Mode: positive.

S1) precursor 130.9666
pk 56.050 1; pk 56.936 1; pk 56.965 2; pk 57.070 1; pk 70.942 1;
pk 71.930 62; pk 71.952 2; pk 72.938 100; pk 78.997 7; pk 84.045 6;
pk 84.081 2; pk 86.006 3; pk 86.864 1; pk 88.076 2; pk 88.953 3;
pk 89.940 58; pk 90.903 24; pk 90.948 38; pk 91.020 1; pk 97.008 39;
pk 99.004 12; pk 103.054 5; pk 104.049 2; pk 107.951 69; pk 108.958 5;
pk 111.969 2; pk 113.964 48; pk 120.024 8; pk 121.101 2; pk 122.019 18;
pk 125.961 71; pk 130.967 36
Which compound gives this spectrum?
Likely iron adduct ion: FeC2H5NO2+. (p = 0.97). RT 1.1 min.

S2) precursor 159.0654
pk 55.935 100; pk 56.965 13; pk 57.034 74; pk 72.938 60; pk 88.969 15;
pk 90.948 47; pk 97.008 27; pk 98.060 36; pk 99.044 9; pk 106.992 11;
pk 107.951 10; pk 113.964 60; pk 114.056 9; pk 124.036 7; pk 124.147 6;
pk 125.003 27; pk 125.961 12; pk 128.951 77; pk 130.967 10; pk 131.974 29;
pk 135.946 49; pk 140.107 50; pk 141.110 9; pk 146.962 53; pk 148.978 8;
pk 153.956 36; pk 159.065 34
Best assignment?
Tentative composition C7H11O4+. This scan alone may not settle the call. Much of the strong signal is not assigned to this ion. RT 1.1 min.

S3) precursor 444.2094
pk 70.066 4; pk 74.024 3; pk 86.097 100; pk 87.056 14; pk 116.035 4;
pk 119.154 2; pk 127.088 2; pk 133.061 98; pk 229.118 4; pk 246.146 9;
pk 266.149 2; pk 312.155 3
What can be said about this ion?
Likely formula C18H29N5O8 ([M+H]+, ion C18H30N5O8+). (p = 0.87). RT 1.1 min.
Chance of each structure for C18H29N5O8 [M+H]+: CC(C)CC(NC(=O)C(CO)NC(=O)C1CCC(=O)N1)C(=O)NC(CC(N)=O)C(=O)O (in silico) 0.16 | something else 0.84
Peak assignments: 70.066 = C4H8N+ | 86.097 = C5H12N+ | 87.056 = C3H7N2O+ | 133.061 = C4H9N2O3+ | 229.118 = C10H17N2O4+

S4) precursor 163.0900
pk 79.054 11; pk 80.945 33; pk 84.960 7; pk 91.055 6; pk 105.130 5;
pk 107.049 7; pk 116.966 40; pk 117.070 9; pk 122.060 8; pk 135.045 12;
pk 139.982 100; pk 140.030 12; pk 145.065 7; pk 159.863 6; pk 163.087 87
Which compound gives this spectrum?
No confident formula. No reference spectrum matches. RT 1.1 min.

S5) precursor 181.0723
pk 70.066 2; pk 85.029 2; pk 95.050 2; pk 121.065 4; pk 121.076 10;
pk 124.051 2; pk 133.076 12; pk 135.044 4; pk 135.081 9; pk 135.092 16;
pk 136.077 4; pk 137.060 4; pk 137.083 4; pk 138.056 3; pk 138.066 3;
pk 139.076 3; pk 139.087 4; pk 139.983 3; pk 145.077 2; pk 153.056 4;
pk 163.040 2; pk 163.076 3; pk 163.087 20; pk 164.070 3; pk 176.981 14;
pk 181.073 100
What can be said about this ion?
Ion formula C7H9N4O2+; adduct and structure open. This scan alone may not settle the call. RT 1.1 min.

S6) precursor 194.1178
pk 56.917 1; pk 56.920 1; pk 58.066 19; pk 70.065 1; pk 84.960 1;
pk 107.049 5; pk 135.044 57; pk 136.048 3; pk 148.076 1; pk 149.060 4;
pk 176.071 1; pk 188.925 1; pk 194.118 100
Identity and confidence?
Tentatively (4-carboxyphenyl)methyl-trimethylazanium, C[N+](C)(C)Cc1ccc(C(=O)O)cc1 (C11H16NO2, [M]+). (p = 0.57). RT 1.2 min.
Chance of each structure for C11H16NO2 [M]+: (4-carboxyphenyl)methyl-trimethylazanium, C[N+](C)(C)Cc1ccc(C(=O)O)cc1 0.57 | (3-carboxyphenyl)methyl-trimethylazanium, C[N+](C)(C)Cc1cccc(C(=O)O)c1 0.06 | something else 0.37
Peak assignments: 58.066 = C3H8N+ | 107.049 = C7H7O+ | 135.044 = C8H7O2+ | 149.060 = C9H9O2+ | 194.118 = C11H16NO2+ precursor

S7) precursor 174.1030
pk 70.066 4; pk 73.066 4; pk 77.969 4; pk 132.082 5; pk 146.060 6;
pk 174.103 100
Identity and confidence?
Tentative composition C10H12N3+. This scan alone may not settle the call. RT 1.2 min.

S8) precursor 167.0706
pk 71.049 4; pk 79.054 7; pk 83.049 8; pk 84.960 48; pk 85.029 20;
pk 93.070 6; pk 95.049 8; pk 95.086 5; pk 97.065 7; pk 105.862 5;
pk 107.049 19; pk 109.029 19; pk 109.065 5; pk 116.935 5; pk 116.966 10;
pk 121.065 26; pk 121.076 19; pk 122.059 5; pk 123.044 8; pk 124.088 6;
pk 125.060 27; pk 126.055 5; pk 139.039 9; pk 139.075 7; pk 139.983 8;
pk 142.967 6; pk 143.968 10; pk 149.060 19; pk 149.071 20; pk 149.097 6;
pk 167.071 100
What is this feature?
Likely formula C9H10O3 ([M+H]+, ion C9H11O3+). (p = 0.72). RT 1.2 min.
Peak assignments: 71.049 = C4H7O+ | 79.054 = C6H7+ | 83.049 = C5H7O+ | 85.029 = C4H5O2+ | 93.070 = C7H9+ | 95.049 = C6H7O+ | 95.086 = C7H11+ | 97.065 = C6H9O+ | 107.049 = C7H7O+ | 109.029 = C6H5O2+ | 109.065 = C7H9O+ | 121.065 = C8H9O+ | 123.044 = C7H7O2+ | 125.060 = C7H9O2+ | 139.039 = C7H7O3+ | 149.060 = C9H9O2+ | 167.071 = C9H11O3+ precursor

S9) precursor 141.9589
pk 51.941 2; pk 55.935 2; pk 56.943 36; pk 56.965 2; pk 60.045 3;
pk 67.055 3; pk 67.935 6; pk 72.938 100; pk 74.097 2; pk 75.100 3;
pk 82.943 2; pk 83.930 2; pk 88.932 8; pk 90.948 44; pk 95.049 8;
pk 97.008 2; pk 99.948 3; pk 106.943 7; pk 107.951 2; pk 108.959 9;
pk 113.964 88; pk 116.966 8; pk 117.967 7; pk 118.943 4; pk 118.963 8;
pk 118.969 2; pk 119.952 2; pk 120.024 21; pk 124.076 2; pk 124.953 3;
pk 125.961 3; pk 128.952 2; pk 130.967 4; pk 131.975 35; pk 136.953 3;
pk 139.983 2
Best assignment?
Reads as inorganic or metal-containing ion. (p = 0.80). RT 1.2 min.

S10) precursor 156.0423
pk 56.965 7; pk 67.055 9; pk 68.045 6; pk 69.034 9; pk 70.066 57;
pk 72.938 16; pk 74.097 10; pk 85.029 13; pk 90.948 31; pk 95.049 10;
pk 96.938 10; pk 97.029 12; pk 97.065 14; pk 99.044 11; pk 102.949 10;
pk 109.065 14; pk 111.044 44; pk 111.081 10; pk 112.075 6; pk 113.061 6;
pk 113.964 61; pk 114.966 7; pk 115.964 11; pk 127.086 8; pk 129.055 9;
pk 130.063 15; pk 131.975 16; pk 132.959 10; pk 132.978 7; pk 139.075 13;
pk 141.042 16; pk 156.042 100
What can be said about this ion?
By mass alone: 111.044 C6H7O2+, 99.044 C5H7O2+, 97.029 C5H5O2+, 95.049 C6H7O+, 85.029 C4H5O2+. No confident formula. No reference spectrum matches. RT 1.2 min.

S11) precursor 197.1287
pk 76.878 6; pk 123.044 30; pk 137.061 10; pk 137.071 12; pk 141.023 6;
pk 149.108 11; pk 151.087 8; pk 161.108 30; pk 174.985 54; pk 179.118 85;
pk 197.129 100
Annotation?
Likely formula C10H16N2O2 ([M+H]+, ion C10H17N2O2+). (p = 0.72). RT 1.3 min.
Peak assignments: 123.044 = C7H7O2+ | 137.061 = C8H9O2+ | 137.071 = C7H9N2O+ | 149.108 = C9H13N2+ | 151.087 = C8H11N2O+ | 161.108 = C10H13N2+ | 179.118 = C10H15N2O+ | 197.129 = C10H17N2O2+ precursor

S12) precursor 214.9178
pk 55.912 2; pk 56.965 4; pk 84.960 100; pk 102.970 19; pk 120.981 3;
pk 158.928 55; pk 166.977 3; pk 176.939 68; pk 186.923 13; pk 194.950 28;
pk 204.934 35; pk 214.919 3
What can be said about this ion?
Reads as inorganic or metal-containing ion. (p = 0.80). RT 1.3 min.

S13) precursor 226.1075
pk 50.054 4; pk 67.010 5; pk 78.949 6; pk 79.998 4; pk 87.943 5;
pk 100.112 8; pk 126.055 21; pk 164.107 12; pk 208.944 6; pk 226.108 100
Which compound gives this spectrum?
Tentative composition C11H16NO4+. (p = 0.68). RT 1.3 min.
Peak assignments: 126.055 = C6H8NO2+ | 164.107 = C10H14NO+ | 226.108 = C11H16NO4+ precursor

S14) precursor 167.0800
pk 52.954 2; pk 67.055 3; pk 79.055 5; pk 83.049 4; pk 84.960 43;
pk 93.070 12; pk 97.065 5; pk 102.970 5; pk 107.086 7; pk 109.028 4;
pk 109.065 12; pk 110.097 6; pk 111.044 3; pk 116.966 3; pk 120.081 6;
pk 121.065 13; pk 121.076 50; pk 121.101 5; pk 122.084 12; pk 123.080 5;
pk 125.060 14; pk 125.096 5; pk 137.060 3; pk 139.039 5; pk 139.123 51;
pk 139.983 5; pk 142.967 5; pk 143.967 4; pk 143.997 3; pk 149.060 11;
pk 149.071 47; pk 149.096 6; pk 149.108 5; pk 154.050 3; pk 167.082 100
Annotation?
By mass alone: 125.060 C7H9O2+, 121.076 C7H9N2+, 121.065 C8H9O+, 120.081 C8H10N+, 111.044 C6H7O2+, 109.065 C7H9O+, 109.028 C6H5O2+, 97.065 C6H9O+, 93.070 C7H9+, 83.049 C5H7O+, 79.055 C6H7+, 67.055 C5H7+. No confident formula. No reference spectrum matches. RT 1.3 min.

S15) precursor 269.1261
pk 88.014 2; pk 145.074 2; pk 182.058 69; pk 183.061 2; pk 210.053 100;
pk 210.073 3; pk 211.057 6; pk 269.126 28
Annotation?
Likely Hypaphorine, C[N+](C)(C)C(Cc1c[nH]c2ccccc12)C(=O)O (C14H18N2O2, [M+Na]+). (p = 0.81). RT 1.4 min.
Chance of each structure: Hypaphorine, C[N+](C)(C)C(Cc1c[nH]c2ccccc12)C(=O)O as [M+Na]+ 0.81 | 3-(1H-indol-3-yl)-2-(propylamino)propanoic acid, CCCNC(Cc1c[nH]c2ccccc12)C(=O)O as [M+Na]+ 0.07 | something else 0.12
Peak assignments: 182.058 = C10H9NNaO+ | 210.053 = C11H9NNaO2+ | 269.126 = C14H18N2NaO2+ precursor

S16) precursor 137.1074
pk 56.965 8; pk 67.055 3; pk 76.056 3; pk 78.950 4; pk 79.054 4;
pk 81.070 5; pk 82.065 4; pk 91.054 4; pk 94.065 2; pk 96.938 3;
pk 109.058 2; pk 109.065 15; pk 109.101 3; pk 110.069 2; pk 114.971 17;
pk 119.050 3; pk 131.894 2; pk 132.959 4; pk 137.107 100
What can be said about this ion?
Tentative composition C8H13N2+. RT 1.4 min.

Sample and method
Organism or sample type: Homo sapiens
Mass spectrometer: Q Exactive
Preparation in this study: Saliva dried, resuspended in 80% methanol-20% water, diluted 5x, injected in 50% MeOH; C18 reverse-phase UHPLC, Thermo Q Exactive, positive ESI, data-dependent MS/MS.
Sample metadata: extract: 80% methanol; material: saliva; time: 10:00 h
Project: SEED - Saliva Dataset
